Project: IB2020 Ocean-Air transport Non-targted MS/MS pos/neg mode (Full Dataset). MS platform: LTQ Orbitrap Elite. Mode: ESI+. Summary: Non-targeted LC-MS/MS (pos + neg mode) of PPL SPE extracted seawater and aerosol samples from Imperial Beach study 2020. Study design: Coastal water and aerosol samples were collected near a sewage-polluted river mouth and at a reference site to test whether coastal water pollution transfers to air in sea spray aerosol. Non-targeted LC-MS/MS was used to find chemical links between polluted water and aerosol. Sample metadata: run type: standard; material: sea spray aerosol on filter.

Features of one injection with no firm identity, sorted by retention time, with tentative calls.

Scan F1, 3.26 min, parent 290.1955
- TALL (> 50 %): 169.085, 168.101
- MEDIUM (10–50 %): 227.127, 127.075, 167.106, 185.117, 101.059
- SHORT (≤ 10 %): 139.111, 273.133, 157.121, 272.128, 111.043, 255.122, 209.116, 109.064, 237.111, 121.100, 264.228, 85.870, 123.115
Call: Best ion formula, uncertain: C14H28NO5+. This spectrum alone may not be enough to confirm it.

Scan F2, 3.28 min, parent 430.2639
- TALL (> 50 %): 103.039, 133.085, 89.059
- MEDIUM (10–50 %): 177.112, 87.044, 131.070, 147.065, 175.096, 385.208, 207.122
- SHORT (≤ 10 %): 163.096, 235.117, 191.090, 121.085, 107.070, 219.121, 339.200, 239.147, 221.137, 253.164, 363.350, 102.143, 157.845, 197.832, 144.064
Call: [M+NH4]+ of C18H36O10; best candidate, uncertain: CCOC(=O)COCCOCCOCCOCCOCCOCCOCCO. Likely class: Carboxylic acids and derivatives. Estimated probability 0.69.
Ranked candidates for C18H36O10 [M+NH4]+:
CCOC(=O)COCCOCCOCCOCCOCCOCCOCCO 69%
COC(=O)CCOCCOCCOCCOCCOCCOCCOCCO 5%
not listed 26%
Assigned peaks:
87.044: C4H7O2+
89.059: C4H9O2+
103.039: C4H7O3+
107.070: C4H11O3+
121.085: C5H13O3+
131.070: C6H11O3+
133.085: C6H13O3+
147.065: C6H11O4+
163.096: C7H15O4+
175.096: C8H15O4+
177.112: C8H17O4+
191.090: C8H15O5+
207.122: C9H19O5+
219.121: C10H19O5+
221.137: C10H21O5+
235.117: C10H19O6+
239.147: C10H23O6+
339.200: C15H31O8+

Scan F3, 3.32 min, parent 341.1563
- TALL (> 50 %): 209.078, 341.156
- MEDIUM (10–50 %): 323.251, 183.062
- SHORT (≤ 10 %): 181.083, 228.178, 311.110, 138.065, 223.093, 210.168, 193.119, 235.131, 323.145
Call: Likely formula C15H26O7 ([M+Na]+, ion C15H26NaO7+). Estimated probability 0.75.
Assigned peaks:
181.083: C8H14NaO3+
183.062: C7H12NaO4+
209.078: C9H14NaO4+
341.156: precursor

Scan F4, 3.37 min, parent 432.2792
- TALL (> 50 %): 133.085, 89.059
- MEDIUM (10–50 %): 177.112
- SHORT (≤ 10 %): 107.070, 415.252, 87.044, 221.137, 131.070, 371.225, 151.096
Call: Likely Nonaethylene glycol, OCCOCCOCCOCCOCCOCCOCCOCCOCCO (C18H38O10, [M+NH4]+). Likely class: Organooxygen compounds. Estimated probability 0.88.
Ranked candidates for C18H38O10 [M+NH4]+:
Nonaethylene glycol, OCCOCCOCCOCCOCCOCCOCCOCCOCCO 88%
not listed 12%
Assigned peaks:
89.059: C4H9O2+ (piece *CCOCCO)
107.070: C4H11O3+ (piece *OCCOCCO)
133.085: C6H13O3+ (piece *CCOCCOCCO)
177.112: C8H17O4+ (piece *CCOCCOCCOCCO)
415.252: C18H39O10+

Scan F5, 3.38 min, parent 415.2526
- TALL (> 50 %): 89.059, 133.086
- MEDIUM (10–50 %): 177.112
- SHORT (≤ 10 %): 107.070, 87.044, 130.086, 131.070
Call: [M+H]+ of C18H38O10; best candidate, uncertain: Nonaethylene glycol, OCCOCCOCCOCCOCCOCCOCCOCCOCCO. Estimated probability 0.59.
Ranked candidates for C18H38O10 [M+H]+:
Nonaethylene glycol, OCCOCCOCCOCCOCCOCCOCCOCCOCCO 59%
not listed 41%
Assigned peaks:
87.044: C4H7O2+
89.059: C4H9O2+
107.070: C4H11O3+
133.086: C6H13O3+
177.112: C8H17O4+

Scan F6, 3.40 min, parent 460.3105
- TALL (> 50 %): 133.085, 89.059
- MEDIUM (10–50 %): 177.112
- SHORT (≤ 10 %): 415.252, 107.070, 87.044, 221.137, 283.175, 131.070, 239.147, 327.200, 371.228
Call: [M+NH4]+ of C20H42O10; best candidate, uncertain: PEG-10EO, CCOCCOCCOCCOCCOCCOCCOCCOCCOCCO. Likely class: Organooxygen compounds. Estimated probability 0.54.
Ranked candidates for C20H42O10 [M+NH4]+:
PEG-10EO, CCOCCOCCOCCOCCOCCOCCOCCOCCOCCO 54%
not listed 46%
Assigned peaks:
89.059: C4H9O2+
107.070: C4H11O3+
133.085: C6H13O3+
177.112: C8H17O4+
415.252: C18H39O10+

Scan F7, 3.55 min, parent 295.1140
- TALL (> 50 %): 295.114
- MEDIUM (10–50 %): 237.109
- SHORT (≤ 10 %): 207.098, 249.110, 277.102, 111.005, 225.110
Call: Likely formula C13H20O6 ([M+Na]+, ion C13H20NaO6+). Estimated probability 0.89.
Assigned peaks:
111.005: C3H4NaO3+
207.098: C10H16NaO3+
225.110: C10H18NaO4+
237.109: C11H18NaO4+
249.110: C12H18NaO4+
295.114: precursor

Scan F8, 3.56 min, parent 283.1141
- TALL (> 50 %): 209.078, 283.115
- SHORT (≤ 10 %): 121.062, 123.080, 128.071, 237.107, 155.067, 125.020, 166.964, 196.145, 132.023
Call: Likely formula C12H20O6 ([M+Na]+, ion C12H20NaO6+). Estimated probability 0.73.
Ranked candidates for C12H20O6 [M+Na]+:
1,2,3-tripropanoylglycerol, CCC(=O)OCC(COC(=O)CC)OC(=O)CC 29%
not listed 71%
Assigned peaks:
121.062: C6H10NaO+
209.078: C9H14NaO4+
283.115: precursor

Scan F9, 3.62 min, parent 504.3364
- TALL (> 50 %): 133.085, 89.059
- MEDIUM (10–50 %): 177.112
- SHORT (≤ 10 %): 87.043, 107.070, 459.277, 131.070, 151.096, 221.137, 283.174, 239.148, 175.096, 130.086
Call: [M+NH4]+ of C22H46O11; best candidate, uncertain: CCOCCOCCOCCOCCOCCOCCOCCOCCOCCOCCO. Estimated probability 0.64.
Ranked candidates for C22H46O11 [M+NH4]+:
CCOCCOCCOCCOCCOCCOCCOCCOCCOCCOCCO 64%
OCCOCCOCCOCCOCCCCOCCOCCOCCOCCOCCO 3%
not listed 33%
Assigned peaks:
87.043: C4H7O2+
89.059: C4H9O2+
107.070: C4H11O3+
133.085: C6H13O3+
177.112: C8H17O4+

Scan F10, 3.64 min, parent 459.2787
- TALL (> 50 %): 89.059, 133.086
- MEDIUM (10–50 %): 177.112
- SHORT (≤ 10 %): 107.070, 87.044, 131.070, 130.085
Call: Likely decaethylene glycol, OCCOCCOCCOCCOCCOCCOCCOCCOCCOCCO (C20H42O11, [M+H]+). Likely class: Organooxygen compounds. Estimated probability 0.72.
Ranked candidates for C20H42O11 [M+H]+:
decaethylene glycol, OCCOCCOCCOCCOCCOCCOCCOCCOCCOCCO 72%
not listed 28%
Assigned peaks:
87.044: C4H7O2+
89.059: C4H9O2+ (piece *CCOCCO)
107.070: C4H11O3+ (piece *OCCOCCO)
133.086: C6H13O3+ (piece *CCOCCOCCO)
177.112: C8H17O4+ (piece *CCOCCOCCOCCO)

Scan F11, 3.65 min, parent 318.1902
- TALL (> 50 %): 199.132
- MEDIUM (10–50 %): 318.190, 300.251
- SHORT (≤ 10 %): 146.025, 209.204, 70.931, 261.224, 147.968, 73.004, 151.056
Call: Best ion formula, uncertain: C15H28NO6+. This scan alone may not settle the call. Estimated probability 0.81.
Assigned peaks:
199.132: C11H19O3+
318.190: precursor

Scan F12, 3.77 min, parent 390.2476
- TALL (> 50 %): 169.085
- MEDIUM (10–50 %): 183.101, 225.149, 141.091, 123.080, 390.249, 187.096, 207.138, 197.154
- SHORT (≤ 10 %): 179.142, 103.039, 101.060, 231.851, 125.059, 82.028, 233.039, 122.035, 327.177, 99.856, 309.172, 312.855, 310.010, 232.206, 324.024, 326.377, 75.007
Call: Best ion formula, uncertain: C19H36NO7+. Estimated probability 0.81.
Assigned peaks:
75.007: C2H3O3+
101.060: C5H9O2+
103.039: C4H7O3+
123.080: C8H11O+
125.059: C7H9O2+
141.091: C8H13O2+
169.085: C9H13O3+
179.142: C12H19O+
183.101: C10H15O3+
187.096: C9H15O4+
197.154: C12H21O2+
207.138: C13H19O2+
390.249: precursor

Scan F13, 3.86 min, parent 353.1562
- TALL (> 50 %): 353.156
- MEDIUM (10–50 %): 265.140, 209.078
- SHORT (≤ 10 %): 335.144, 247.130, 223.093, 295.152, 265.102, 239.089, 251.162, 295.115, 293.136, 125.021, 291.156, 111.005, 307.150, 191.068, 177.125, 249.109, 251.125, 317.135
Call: Likely formula C16H26O7 ([M+Na]+, ion C16H26NaO7+). Estimated probability 0.82.
Assigned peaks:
209.078: C9H14NaO4+
223.093: C10H16NaO4+
239.089: C12H15O5+
247.130: C13H20NaO3+
265.140: C13H22NaO4+
295.152: C16H23O5+
335.144: C16H24NaO6+
353.156: precursor

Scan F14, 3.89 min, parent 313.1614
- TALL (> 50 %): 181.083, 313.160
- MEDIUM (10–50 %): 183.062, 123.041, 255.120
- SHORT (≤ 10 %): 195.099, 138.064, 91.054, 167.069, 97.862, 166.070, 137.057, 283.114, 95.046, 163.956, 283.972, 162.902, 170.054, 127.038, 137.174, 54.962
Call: Likely formula C14H26O6 ([M+Na]+, ion C14H26NaO6+). Estimated probability 0.87.
Assigned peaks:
91.054: C7H7+
123.041: C5H8NaO2+
181.083: C8H14NaO3+
183.062: C7H12NaO4+
195.099: C9H16NaO3+
255.120: C11H20NaO5+
313.160: precursor

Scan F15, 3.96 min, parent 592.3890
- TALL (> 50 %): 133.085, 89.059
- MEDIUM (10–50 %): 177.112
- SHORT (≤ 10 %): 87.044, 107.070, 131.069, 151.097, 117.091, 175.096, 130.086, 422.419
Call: Likely formula C26H54O13 ([M+NH4]+, ion C26H58NO13+). Likely class: Organooxygen compounds. Estimated probability 0.76.
Ranked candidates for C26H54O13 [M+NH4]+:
CCOCCOCCOCCOCCOCCOCCOCCOCCOCCOCCOCCOCCO 43%
OCCOCCOCCOCCOCCOCCCCOCCOCCOCCOCCOCCOCCO 5%
not listed 52%
Assigned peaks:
87.044: C4H7O2+
89.059: C4H9O2+
107.070: C4H11O3+
131.069: C6H11O3+
133.085: C6H13O3+
177.112: C8H17O4+

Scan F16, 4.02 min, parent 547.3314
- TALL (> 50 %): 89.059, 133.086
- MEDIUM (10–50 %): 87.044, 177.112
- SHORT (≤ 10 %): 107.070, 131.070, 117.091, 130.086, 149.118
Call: Likely dodecaethylene glycol, OCCOCCOCCOCCOCCOCCOCCOCCOCCOCCOCCOCCO (C24H50O13, [M+H]+). Likely class: Organooxygen compounds. Estimated probability 0.84.
Ranked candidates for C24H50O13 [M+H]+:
dodecaethylene glycol, OCCOCCOCCOCCOCCOCCOCCOCCOCCOCCOCCOCCO 84%
not listed 16%
Assigned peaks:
87.044: C4H7O2+
89.059: C4H9O2+ (piece *CCOCCO)
107.070: C4H11O3+ (piece *OCCOCCO)
131.070: C6H11O3+
133.086: C6H13O3+ (piece *CCOCCOCCO)
177.112: C8H17O4+ (piece *CCOCCOCCOCCO)

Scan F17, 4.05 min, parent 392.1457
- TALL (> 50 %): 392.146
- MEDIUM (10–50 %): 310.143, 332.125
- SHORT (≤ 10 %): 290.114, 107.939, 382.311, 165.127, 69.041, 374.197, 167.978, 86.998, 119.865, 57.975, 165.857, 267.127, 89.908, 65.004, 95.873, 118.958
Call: Best ion formula, uncertain: C21H23NNaO5+. This scan alone may not settle the call. Estimated probability 0.78.
Assigned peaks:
165.127: C11H17O+
290.114: C17H17NNaO2+
310.143: C19H20NO3+
392.146: precursor

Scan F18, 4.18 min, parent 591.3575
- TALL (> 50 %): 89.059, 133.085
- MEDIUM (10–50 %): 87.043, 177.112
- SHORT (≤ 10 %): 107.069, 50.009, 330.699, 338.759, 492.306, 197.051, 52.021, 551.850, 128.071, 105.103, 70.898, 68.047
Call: Likely HO-PEG13-OH, OCCOCCOCCOCCOCCOCCOCCOCCOCCOCCOCCOCCOCCO (C26H54O14, [M+H]+). Likely class: Organooxygen compounds. Estimated probability 0.79.
Ranked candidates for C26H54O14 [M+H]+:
HO-PEG13-OH, OCCOCCOCCOCCOCCOCCOCCOCCOCCOCCOCCOCCOCCO 79%
not listed 21%
Assigned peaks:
87.043: C4H7O2+
89.059: C4H9O2+ (piece *CCOCCO)
107.069: C4H11O3+ (piece *OCCOCCO)
133.085: C6H13O3+ (piece *CCOCCOCCO)
177.112: C8H17O4+ (piece *CCOCCOCCOCCO)

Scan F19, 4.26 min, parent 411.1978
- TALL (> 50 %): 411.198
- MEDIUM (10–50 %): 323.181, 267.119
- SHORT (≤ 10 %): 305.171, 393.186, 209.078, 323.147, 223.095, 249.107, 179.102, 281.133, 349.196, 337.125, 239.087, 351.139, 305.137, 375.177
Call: Likely formula C19H32O8 ([M+Na]+, ion C19H32NaO8+). Estimated probability 0.87.
Assigned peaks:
209.078: C9H14NaO4+
267.119: C12H20NaO5+
305.171: C16H26NaO4+
323.147: C17H23O6+
323.181: C16H28NaO5+
393.186: C19H30NaO7+
411.198: precursor
